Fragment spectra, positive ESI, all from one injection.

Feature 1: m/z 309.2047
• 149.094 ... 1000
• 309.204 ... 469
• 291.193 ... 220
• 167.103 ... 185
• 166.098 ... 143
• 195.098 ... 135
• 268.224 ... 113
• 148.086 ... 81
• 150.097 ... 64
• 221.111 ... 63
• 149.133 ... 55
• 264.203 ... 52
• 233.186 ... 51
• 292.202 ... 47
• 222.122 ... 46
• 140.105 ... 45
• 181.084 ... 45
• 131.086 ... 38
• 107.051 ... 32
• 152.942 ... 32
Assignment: Tentative formulas, best first: C16H30NaO4+ 0.12. Neutral losses: H2O to 291.193. RT 291 s.

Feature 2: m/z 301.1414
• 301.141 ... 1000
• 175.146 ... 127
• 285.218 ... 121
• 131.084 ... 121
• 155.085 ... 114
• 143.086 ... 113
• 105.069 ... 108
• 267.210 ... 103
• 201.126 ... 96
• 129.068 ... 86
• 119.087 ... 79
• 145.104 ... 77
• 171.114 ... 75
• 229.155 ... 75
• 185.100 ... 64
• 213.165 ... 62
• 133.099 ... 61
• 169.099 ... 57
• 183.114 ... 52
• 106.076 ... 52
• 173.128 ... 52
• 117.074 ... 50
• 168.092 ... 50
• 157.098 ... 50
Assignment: Fragments: 155.085 C12H11+, 143.086 C11H11+. Ion C16H22NaO4+, likely [M+Na]+ of C16H22O4; structure open. RT 371 s.

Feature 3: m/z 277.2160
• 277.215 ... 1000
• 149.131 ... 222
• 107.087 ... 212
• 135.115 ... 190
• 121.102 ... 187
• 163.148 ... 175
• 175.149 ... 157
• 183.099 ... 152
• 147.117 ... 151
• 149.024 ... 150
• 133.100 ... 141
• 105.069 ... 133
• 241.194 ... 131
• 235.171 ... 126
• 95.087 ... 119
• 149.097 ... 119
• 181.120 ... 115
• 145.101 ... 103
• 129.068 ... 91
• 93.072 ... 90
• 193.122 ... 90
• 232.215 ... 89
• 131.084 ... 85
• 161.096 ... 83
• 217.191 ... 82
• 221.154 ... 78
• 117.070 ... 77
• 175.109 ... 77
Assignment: Composition C18H29O2+; not identified further. This scan alone may not settle the call. RT 413 s.

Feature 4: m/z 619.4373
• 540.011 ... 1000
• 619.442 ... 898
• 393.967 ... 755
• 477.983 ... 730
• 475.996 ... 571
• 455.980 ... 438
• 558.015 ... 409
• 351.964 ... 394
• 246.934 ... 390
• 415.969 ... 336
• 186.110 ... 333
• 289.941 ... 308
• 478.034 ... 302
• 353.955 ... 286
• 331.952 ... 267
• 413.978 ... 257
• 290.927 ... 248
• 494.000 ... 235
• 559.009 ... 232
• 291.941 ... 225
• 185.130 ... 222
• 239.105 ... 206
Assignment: Composition C31H64NaO10+; not identified further. This ion alone may not settle the call. Some main peaks are unassigned, so the spectrum may be mixed. RT 419 s.

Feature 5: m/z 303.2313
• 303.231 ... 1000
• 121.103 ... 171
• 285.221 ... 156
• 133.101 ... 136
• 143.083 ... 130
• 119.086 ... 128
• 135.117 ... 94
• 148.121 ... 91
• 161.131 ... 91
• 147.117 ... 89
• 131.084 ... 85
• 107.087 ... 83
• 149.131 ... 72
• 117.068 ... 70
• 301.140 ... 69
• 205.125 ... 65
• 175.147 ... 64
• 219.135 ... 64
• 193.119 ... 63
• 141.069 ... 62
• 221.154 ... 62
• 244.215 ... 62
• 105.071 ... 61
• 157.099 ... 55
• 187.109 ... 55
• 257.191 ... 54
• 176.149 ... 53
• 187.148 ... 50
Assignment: Composition C20H31O2+; not identified further. This scan alone may not settle the call. RT 442 s.

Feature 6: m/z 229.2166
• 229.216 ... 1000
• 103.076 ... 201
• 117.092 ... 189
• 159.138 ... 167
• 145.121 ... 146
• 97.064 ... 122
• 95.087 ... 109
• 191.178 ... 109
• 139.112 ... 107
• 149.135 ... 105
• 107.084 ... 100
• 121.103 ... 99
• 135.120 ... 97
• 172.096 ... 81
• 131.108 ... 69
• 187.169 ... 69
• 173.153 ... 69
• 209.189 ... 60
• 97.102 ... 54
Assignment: Ion C14H29O2+, likely [M+H]+ of C14H28O2; structure open. RT 450 s.

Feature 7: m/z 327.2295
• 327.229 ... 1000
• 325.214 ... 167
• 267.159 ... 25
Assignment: Best ion formula, uncertain: C20H32NaO2+. This scan alone may not settle the call. RT 450 s.

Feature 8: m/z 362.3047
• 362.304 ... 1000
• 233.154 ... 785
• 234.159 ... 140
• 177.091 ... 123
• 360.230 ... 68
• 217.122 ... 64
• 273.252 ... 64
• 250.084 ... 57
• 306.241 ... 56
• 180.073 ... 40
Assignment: Tentative formulas, best first: C23H40NO2+ 0.65. If right, neutral C23H39NO2, [M+H]+. RT 464 s.

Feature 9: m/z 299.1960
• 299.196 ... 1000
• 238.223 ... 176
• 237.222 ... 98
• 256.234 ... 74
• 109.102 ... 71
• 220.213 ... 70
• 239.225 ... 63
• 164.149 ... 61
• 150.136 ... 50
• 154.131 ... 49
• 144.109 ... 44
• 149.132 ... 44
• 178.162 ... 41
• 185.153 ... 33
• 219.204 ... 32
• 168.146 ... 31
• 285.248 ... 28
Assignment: By mass alone: 149.132 C11H17+, 109.102 C8H13+. RT 466 s.

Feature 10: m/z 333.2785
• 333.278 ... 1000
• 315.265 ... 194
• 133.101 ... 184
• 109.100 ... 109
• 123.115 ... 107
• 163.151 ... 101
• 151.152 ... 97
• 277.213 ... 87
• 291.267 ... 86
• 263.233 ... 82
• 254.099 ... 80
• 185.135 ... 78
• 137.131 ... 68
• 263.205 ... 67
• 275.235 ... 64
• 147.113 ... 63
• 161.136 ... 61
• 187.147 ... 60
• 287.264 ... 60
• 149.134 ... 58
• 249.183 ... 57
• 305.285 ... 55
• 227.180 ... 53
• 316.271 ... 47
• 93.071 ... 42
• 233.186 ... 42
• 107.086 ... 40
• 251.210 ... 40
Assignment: Fragment formulas: 291.267 C20H35O+, 133.101 C10H13+, 109.100 C8H13+. Ion C22H37O2+, likely [M+H]+ of C22H36O2; structure open. RT 483 s.

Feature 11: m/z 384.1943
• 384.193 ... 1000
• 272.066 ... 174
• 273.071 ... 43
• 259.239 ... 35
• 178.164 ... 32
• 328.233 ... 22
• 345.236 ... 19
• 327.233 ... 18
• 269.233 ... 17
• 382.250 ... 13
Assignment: Tentatively Octocrylene, CCCCC(CC)COC(=O)C(C#N)=C(c1ccccc1)c1ccccc1 (C24H27NO2, [M+Na]+). RT 485 s.
Structure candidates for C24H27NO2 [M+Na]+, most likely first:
  0.58 Octocrylene, CCCCC(CC)COC(=O)C(C#N)=C(c1ccccc1)c1ccccc1
  0.42 other

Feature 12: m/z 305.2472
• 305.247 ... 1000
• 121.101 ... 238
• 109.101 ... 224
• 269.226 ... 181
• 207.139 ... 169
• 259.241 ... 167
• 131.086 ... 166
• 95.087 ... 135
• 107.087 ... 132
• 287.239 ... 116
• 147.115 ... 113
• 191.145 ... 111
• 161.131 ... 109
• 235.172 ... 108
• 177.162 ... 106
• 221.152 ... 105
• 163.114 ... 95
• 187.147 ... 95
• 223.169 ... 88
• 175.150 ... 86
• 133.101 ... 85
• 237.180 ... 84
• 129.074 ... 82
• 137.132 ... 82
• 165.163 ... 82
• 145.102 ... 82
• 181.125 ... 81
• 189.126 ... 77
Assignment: Composition C20H33O2+; not identified further. RT 507 s.

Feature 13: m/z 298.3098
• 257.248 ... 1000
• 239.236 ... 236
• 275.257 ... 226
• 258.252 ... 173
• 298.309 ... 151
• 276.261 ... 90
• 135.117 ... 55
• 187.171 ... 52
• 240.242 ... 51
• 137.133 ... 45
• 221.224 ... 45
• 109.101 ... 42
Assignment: Best ion formula, uncertain: C19H40NO+. Some main peaks are unassigned, so the spectrum may be mixed. RT 518 s.

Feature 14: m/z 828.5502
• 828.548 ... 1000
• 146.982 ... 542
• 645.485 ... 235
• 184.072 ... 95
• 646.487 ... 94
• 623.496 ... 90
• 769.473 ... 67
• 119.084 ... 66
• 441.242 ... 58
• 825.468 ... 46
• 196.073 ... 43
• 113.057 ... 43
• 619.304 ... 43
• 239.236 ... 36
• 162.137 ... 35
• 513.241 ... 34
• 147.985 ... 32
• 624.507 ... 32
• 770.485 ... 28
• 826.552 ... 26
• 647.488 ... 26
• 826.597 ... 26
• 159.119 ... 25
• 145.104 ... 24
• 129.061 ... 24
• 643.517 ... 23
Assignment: Composition C46H80NNaO8P+; not identified further. Likely class: Glycerophospholipids. RT 520 s.

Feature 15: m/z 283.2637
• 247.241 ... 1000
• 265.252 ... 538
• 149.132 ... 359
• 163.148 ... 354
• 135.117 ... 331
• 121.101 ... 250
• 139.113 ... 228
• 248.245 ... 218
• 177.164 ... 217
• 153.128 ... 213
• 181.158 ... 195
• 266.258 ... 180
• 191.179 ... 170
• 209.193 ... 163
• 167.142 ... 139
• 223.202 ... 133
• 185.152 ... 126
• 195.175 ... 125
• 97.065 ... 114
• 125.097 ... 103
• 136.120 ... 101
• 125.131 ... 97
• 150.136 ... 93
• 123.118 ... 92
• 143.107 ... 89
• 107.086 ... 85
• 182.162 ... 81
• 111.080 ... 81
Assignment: Fragment formulas: 265.252 C18H33O+, 247.241 C18H31+, 149.132 C11H17+. Ion C18H35O2+, likely [M+H]+ of C18H34O2; structure open. RT 530 s.

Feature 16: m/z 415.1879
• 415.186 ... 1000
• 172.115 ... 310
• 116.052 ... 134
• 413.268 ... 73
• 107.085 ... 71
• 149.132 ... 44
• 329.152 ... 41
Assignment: Ion C18H36N2NaOS3+, likely [M+Na]+ of C18H36N2OS3; structure open. This ion alone may not settle the call. RT 540 s.

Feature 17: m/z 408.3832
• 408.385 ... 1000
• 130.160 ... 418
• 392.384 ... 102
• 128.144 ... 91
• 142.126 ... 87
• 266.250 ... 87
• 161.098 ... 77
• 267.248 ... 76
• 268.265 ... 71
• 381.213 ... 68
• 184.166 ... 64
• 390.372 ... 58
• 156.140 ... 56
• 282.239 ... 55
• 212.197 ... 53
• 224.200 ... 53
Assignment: Best ion formula, uncertain: C26H50NO2+. RT 557 s.

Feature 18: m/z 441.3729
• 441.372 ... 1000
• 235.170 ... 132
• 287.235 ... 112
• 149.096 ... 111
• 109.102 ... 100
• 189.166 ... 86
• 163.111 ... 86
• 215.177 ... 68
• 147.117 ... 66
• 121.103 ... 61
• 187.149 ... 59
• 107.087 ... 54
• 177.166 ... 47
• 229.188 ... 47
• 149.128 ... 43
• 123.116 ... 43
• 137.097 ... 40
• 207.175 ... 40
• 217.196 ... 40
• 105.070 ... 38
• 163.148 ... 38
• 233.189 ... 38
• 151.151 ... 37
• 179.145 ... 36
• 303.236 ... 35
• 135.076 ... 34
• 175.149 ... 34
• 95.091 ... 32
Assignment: [M+H]+ of C30H48O2; probably 11-oxo-alpha-amyrin, CC1CCC2(C)CCC3(C)C(=CC(=O)C4C5(C)CCC(O)C(C)(C)C5CCC43C)C2C1C or a near isomer. RT 564 s.
Structure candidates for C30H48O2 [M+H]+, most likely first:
  0.40 11-oxo-alpha-amyrin, CC1CCC2(C)CCC3(C)C(=CC(=O)C4C5(C)CCC(O)C(C)(C)C5CCC43C)C2C1C
  0.15 11-oxo-beta-amyrin, CC1(C)CCC2(C)CCC3(C)C(=CC(=O)C4C5(C)CCC(O)C(C)(C)C5CCC43C)C2C1
  0.45 other

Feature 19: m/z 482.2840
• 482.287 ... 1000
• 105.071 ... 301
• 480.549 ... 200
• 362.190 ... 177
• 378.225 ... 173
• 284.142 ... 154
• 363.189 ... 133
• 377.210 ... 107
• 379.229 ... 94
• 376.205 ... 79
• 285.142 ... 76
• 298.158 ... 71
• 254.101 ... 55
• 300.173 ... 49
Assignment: [M+H]+ of C36H35N; a weak lead is N,4-bis(1-phenylethyl)-N-[4-(1-phenylethyl)phenyl]aniline, CC(c1ccccc1)c1ccc(N(c2ccc(C(C)c3ccccc3)cc2)C(C)c2ccccc2)cc1 or something close to it. RT 581 s.
Structure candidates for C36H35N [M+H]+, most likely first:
  0.34 N,4-bis(1-phenylethyl)-N-[4-(1-phenylethyl)phenyl]aniline, CC(c1ccccc1)c1ccc(N(c2ccc(C(C)c3ccccc3)cc2)C(C)c2ccccc2)cc1
  0.66 other

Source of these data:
Organism or sample type: Cyanobacteria
Mass spectrometer: maXis
Project: Cyanobacteria Plate 32 33 34
MassIVE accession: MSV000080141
